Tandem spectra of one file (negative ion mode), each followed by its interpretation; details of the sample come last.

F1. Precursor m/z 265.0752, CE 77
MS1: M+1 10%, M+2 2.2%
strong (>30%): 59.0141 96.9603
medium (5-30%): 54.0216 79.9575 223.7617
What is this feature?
Ion formula probably C10H17O6S-. Eluted at 12.5 min.
Peaks:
  59.0141 = C2H3O2-
  96.9603 = HO4S-
Structure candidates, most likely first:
  diethyl 2-sulfanylbutanedioate, CCOC(=O)CC(S)C(=O)OCC as [M+CH3COO]- (4%)
  CCC=CCC(CCOC(C)=O)OS(=O)(=O)O as [M-H]- (in silico) (3%)
  hex-1-enyl 3-sulfooxybutanoate, CCCCC=COC(=O)CC(C)OS(=O)(=O)O as [M-H]- (3%)
  other (90%)

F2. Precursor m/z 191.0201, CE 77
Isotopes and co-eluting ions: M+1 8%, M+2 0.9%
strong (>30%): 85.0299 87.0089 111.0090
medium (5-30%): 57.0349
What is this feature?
[M-H]- of C6H8O7; best candidate, uncertain: Citric acid, O=C(O)CC(O)(CC(=O)O)C(=O)O. Class: Carboxylic acids and derivatives. Eluted at 12.5 min.
Peaks:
  57.0349 = C3H5O-
  85.0299 = C4H5O2-
  87.0089 = C3H3O3-
  111.0090 = C5H3O3-
Structure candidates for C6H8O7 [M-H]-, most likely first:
  Citric acid, O=C(O)CC(O)(CC(=O)O)C(=O)O (51%)
  other (49%)

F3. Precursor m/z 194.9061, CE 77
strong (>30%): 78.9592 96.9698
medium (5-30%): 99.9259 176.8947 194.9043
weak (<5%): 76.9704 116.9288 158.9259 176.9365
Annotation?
Likely inorganic or metal-containing ion. The spectrum may be mixed. Eluted at 12.5 min.

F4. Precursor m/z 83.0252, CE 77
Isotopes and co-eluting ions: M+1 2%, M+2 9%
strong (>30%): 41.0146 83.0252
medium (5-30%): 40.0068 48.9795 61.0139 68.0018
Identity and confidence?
C3H3N2O-; most likely C3H4N2O as [M-H]-. No structure assigned. Eluted at 12.5 min.
Peaks:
  68.0018 = C2N2O-•
  83.0252 = precursor
Structure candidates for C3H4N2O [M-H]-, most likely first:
  1,3-Dihydroimidazol-2-one, O=c1[nH]cc[nH]1 (28%)
  Cyanoacetamide, N#CCC(N)=O (5%)
  other (67%)

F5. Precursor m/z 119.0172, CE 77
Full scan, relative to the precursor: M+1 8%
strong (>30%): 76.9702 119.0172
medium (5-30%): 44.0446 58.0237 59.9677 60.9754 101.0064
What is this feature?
Ion formula probably C4H7O2S-. Class: Sulfonyls. Eluted at 12.5 min.
Peaks:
  60.9754 = CHOS-
  76.9702 = CHO2S-
  101.0064 = C4H5OS-
  119.0172 = precursor

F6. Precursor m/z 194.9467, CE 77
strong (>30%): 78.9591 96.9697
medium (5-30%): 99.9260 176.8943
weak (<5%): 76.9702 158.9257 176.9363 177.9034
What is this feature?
Likely inorganic or metal-containing ion. Eluted at 12.5 min.

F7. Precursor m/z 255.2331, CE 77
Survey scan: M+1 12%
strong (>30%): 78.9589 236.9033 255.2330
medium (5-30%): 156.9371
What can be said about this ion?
Ion formula probably C16H31O2-. Eluted at 12.5 min.

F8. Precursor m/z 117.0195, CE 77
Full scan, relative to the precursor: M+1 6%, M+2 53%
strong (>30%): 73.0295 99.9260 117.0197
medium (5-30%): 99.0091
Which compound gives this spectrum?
[M-H]- of C4H6O4; best candidate, uncertain: Succinic acid, O=C(O)CCC(=O)O. Eluted at 12.5 min.
Peaks:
  73.0295 = C3H5O2-
  99.0091 = C4H3O3-
  117.0197 = precursor
Structure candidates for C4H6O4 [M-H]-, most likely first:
  Succinic acid, O=C(O)CCC(=O)O (60%)
  other (40%)

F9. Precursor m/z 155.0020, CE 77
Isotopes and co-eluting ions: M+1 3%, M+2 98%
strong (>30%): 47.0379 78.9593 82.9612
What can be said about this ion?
Ion formula probably C3H7O5S-. This scan alone may not settle the call. Some main peaks are unassigned, so the spectrum may be mixed. Eluted at 12.5 min.

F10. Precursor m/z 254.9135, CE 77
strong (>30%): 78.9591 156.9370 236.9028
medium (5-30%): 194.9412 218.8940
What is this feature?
Likely inorganic or metal-containing ion. The spectrum may be mixed. Eluted at 12.6 min.

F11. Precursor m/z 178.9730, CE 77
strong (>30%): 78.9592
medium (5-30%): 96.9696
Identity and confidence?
Ion formula probably C2H5NaO6P-. Another ion of the same compound would help confirm this. The spectrum may be mixed. Eluted at 12.6 min.
Peaks:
  78.9592 = O3P-
  96.9696 = H2O4P-

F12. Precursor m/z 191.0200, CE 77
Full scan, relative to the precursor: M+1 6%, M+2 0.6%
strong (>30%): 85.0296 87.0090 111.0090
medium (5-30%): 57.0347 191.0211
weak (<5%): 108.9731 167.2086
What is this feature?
[M-H]- of C6H8O7; best candidate, uncertain: Citric acid, O=C(O)CC(O)(CC(=O)O)C(=O)O. Class: Carboxylic acids and derivatives. Eluted at 12.6 min.
Peaks:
  57.0347 = C3H5O-
  85.0296 = C4H5O2-
  87.0090 = C3H3O3-
  111.0090 = C5H3O3-
  191.0211 = precursor
Structure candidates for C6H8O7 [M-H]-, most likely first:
  Citric acid, O=C(O)CC(O)(CC(=O)O)C(=O)O (51%)
  other (49%)

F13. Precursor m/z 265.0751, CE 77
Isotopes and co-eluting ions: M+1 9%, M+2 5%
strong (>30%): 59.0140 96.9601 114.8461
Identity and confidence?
Ion formula probably C10H17O6S-. Eluted at 12.6 min.
Peaks:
  59.0140 = C2H3O2-
  96.9601 = HO4S-

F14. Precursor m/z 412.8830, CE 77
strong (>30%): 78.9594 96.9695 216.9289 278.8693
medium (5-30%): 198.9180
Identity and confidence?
Likely inorganic or metal-containing ion. Eluted at 12.6 min.

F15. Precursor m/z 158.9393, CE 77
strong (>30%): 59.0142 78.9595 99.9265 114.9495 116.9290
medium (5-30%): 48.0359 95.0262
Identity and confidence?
Likely metal adduct ion. Eluted at 12.6 min.

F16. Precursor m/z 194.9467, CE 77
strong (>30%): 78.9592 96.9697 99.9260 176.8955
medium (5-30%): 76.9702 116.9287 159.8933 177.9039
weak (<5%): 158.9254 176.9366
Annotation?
Likely inorganic or metal-containing ion. Eluted at 12.6 min.

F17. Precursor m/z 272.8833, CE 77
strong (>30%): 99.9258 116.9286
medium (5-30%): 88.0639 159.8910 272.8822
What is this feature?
Likely inorganic or metal-containing ion. This scan alone may not settle the call. Eluted at 12.6 min.

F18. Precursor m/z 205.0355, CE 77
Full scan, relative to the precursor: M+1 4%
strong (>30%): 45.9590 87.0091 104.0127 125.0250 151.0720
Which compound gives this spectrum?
[M-H]- of C7H10O7; best candidate, uncertain: 2-methylcitrate, CC(C(=O)O)C(O)(CC(=O)O)C(=O)O. Eluted at 12.6 min.
Peaks:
  87.0091 = C3H3O3-
  125.0250 = C6H5O3-
Structure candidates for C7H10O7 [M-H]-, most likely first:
  2-methylcitrate, CC(C(=O)O)C(O)(CC(=O)O)C(=O)O (60%)
  Homocitric acid, O=C(O)CCC(O)(CC(=O)O)C(=O)O (14%)
  3-(carboxymethyl)-3-hydroxypentanedioic acid, O=C(O)CC(O)(CC(=O)O)CC(=O)O (6%)
  other (20%)

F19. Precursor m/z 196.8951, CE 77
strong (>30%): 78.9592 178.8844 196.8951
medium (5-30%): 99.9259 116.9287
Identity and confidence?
Likely inorganic or metal-containing ion. Eluted at 12.6 min.

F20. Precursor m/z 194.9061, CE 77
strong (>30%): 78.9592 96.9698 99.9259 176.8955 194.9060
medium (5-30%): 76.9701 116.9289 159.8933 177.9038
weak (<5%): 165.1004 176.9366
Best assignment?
Likely inorganic or metal-containing ion. The spectrum may be mixed. Eluted at 12.6 min.

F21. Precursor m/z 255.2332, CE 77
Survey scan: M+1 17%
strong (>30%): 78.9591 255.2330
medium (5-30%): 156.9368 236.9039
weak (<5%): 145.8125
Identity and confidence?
Ion formula probably C16H31O2-. Eluted at 12.6 min.

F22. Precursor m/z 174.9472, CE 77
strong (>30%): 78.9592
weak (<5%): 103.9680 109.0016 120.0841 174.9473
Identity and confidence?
Ion formula probably CH4O6PS-. This scan alone may not settle the call. Eluted at 12.6 min.
Peaks:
  78.9592 = O3P-
  174.9473 = precursor

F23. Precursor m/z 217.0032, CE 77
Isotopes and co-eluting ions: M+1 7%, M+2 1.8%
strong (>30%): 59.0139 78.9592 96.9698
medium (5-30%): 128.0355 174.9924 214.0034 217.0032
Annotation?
Likely inorganic or metal-containing ion. This scan alone may not settle the call. Eluted at 12.6 min.

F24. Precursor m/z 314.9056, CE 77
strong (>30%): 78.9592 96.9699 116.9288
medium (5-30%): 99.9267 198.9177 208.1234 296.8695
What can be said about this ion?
Likely inorganic or metal-containing ion. Eluted at 12.6 min.

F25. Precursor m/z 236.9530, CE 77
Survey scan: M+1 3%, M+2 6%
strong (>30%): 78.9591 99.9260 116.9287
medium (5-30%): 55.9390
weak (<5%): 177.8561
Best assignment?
Likely inorganic or metal-containing ion. Eluted at 12.6 min.

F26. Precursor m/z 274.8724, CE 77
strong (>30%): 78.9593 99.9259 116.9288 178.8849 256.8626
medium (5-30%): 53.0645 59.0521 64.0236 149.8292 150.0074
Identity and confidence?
Likely inorganic or metal-containing ion. Eluted at 12.6 min.

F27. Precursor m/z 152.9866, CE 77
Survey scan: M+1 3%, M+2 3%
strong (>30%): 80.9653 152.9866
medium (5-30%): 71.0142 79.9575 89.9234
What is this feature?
[M-H]- of C3H6O5S; best candidate, uncertain: 3-Sulfopropanoic acid, O=C(O)CCS(=O)(=O)O. Class: Organic sulfonic acids and derivatives. Eluted at 12.6 min.
Peaks:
  71.0142 = C3H3O2-
  80.9653 = HO3S-
  152.9866 = precursor
Structure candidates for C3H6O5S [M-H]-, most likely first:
  3-Sulfopropanoic acid, O=C(O)CCS(=O)(=O)O (58%)
  3-hydroxy-2-oxopropane-1-sulfonic acid, O=C(CO)CS(=O)(=O)O (5%)
  other (37%)

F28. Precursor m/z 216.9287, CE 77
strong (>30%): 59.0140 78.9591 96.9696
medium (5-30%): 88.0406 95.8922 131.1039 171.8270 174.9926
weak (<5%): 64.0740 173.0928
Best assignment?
Unknown. The spectrum may be mixed. Eluted at 12.6 min.

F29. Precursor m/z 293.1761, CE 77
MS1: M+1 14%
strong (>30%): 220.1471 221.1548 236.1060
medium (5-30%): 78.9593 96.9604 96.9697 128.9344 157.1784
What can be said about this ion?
Formula candidates: C17H25O4- (score 0.84, explains 56%). Eluted at 12.6 min.

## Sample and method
Instrument: Thermo Orbitrap Exploris 240
Run type: pooled QC
This injection: material: Bacterial cells
Data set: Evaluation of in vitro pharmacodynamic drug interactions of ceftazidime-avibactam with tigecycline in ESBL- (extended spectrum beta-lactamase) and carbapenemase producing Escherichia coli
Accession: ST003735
